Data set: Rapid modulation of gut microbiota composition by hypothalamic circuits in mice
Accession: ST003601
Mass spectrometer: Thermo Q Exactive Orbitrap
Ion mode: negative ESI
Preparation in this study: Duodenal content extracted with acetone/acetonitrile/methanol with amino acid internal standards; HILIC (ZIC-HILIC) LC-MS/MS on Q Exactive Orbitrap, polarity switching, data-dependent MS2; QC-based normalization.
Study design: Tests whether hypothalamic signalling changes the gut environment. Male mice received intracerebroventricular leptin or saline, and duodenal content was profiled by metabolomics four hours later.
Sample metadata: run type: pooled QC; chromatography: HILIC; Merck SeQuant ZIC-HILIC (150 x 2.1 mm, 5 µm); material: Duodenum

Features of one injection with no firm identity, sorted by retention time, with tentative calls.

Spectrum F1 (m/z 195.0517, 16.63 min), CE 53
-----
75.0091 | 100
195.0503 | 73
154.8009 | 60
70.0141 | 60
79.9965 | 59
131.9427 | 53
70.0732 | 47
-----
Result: Best ion formula, uncertain: C6H11O7-. This scan alone may not settle the call. Some main peaks are unassigned, so the spectrum may be mixed.

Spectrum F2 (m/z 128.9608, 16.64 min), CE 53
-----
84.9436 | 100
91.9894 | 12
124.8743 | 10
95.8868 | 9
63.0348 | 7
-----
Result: Likely inorganic or metal-containing ion. Confidence 0.65. The spectrum may be mixed.

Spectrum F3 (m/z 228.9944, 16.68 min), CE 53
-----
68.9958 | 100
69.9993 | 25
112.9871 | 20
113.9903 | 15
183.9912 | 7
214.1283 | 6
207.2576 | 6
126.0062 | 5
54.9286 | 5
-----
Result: Composition C4H3F6O4-; not identified further. Likely class: Organooxygen compounds. This scan alone may not settle the call. Confidence 0.97.

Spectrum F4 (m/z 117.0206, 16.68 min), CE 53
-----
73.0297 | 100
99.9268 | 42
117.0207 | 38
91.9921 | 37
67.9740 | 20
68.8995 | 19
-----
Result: Best ion formula, uncertain: C5HN4-. Another ion of the same compound would help confirm this.

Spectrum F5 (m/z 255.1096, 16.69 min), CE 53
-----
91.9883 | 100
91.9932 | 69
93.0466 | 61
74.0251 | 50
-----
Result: Composition C10H15N4O4-; not identified further. This scan alone may not settle the call. Some main peaks are unassigned, so the spectrum may be mixed.

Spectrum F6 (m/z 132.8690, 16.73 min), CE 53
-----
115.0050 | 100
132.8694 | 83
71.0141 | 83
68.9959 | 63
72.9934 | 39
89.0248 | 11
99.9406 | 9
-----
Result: Unknown. The spectrum may be mixed.

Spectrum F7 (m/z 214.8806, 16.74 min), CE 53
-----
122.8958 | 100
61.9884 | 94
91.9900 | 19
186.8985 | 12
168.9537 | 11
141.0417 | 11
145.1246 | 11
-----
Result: Likely inorganic or metal-containing ion. Confidence 0.80.

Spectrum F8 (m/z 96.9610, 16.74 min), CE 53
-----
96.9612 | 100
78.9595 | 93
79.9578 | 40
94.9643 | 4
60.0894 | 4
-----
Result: Likely inorganic or metal-containing ion. Confidence 0.65.

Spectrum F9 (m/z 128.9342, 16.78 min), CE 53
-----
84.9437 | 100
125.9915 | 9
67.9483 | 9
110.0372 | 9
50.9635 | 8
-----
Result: Likely inorganic or metal-containing ion. Confidence 0.65.

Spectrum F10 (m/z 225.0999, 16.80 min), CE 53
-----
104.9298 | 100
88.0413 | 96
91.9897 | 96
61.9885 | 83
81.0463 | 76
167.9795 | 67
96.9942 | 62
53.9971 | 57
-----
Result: Best ion formula, uncertain: C9H13N4O3-. This scan alone may not settle the call. Confidence 0.70.

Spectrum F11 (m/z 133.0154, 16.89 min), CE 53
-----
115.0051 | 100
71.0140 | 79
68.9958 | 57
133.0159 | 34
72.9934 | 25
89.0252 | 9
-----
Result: Best ion formula, uncertain: C5HN4O-. This scan alone may not settle the call.

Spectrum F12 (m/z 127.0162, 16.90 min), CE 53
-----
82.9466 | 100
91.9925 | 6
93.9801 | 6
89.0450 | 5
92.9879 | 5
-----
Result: Likely inorganic or metal-containing ion. Confidence 0.65. The spectrum may be mixed.

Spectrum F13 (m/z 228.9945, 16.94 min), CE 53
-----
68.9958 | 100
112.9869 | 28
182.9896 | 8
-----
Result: Fragments: 182.9896 C3HF6O2-, 68.9958 CF3-. Best ion formula, uncertain: C4H3F6O4-. Confidence 0.84.

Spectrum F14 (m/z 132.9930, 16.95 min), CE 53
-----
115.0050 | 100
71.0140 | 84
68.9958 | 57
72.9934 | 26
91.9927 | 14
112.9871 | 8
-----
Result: By mass alone: 71.0140 C3H3O2-. The spectrum may be mixed.

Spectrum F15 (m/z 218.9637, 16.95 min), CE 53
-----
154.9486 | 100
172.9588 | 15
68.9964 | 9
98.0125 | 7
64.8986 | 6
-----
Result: Precursor loses CH2O2 to 172.9588, CH2O2 + H2O to 154.9486. Main product ions: 172.9588 C2H5O5S2-, 154.9486 C2H3O4S2-. Best ion formula, uncertain: C3H7O7S2-. Confidence 0.79.

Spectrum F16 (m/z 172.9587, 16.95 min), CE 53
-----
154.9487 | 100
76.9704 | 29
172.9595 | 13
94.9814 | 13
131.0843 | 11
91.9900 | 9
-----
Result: Likely inorganic or metal-containing ion. Confidence 0.80.

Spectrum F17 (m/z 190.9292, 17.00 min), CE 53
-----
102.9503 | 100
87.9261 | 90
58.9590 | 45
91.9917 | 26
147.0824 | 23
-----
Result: Likely inorganic or metal-containing ion. Confidence 0.80.

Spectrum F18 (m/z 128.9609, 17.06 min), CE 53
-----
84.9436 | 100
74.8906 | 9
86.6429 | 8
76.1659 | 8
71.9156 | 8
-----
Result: Likely inorganic or metal-containing ion. This scan alone may not settle the call. Confidence 0.78. The spectrum may be mixed.

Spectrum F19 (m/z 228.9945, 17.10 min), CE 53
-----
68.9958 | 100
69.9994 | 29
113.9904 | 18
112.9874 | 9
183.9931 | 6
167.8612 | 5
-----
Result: Composition C4H3F6O4-; not identified further. Likely class: Organooxygen compounds. This scan alone may not settle the call. Confidence 0.97.

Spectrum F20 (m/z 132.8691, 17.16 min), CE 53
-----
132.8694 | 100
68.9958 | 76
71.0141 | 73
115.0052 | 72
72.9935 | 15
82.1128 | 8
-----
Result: Unassigned. The spectrum may be mixed.

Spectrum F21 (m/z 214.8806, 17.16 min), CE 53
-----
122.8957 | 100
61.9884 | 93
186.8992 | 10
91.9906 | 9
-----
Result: Likely inorganic or metal-containing ion. This scan alone may not settle the call. Confidence 0.77.

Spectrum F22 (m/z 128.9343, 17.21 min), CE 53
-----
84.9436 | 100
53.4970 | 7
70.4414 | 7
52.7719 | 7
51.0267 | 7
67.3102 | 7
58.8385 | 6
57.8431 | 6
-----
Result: Likely inorganic or metal-containing ion. This scan alone may not settle the call. Confidence 0.78.

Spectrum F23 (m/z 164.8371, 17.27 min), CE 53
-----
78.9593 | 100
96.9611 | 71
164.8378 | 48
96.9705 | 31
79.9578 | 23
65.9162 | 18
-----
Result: Likely inorganic or metal-containing ion. Confidence 0.80.

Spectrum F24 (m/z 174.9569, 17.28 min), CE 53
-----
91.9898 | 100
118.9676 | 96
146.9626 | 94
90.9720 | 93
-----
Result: Likely inorganic or metal-containing ion. This scan alone may not settle the call. Confidence 0.78.

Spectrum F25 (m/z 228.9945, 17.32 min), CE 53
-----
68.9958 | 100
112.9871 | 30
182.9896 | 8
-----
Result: Fragments: 182.9896 C3HF6O2-, 68.9958 CF3-. Best ion formula, uncertain: C4H3F6O4-. Confidence 0.84.

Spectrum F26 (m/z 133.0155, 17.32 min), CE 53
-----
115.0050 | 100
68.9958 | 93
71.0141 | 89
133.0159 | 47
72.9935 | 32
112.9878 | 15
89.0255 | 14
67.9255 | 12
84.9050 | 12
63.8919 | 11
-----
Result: Best ion formula, uncertain: C5HN4O-. This scan alone may not settle the call.

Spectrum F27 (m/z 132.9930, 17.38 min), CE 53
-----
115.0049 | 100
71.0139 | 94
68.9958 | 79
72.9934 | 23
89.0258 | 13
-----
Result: By mass alone: 71.0139 C3H3O2-. The spectrum may be mixed.

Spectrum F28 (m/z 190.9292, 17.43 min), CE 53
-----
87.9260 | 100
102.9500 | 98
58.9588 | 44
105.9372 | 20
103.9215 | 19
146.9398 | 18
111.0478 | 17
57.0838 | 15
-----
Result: Likely inorganic or metal-containing ion. Confidence 0.80.

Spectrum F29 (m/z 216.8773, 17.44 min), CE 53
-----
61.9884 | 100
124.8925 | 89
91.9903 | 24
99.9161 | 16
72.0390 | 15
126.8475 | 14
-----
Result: Likely inorganic or metal-containing ion. Confidence 0.80.

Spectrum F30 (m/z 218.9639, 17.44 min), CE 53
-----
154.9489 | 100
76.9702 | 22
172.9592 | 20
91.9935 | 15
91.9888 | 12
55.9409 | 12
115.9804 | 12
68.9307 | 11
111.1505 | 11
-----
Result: Precursor loses CH2O2 to 172.9592, CH2O2 + H2O to 154.9489.
